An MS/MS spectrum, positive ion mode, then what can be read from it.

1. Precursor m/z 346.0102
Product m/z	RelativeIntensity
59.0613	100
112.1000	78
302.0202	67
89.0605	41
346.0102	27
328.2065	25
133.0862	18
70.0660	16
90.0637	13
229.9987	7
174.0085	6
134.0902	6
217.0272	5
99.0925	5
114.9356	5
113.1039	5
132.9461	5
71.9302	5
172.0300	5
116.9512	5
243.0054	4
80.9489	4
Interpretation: Precursor loses CO2 to 302.0202. Low-mass fragments fit 99.0925 C5H11N2+, 89.0605 C4H9O2+, 70.0660 C4H8N+, 59.0613 C2H7N2+. Retention time: 98 s.

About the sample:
Organism: Homo sapiens
MS platform: Q-Exactive
Preparation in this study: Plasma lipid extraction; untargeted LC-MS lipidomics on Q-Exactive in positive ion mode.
Method: positive mode LC-MS, Q-Exactive
Clinical group: early-stage lung cancer
Material: plasma
Study: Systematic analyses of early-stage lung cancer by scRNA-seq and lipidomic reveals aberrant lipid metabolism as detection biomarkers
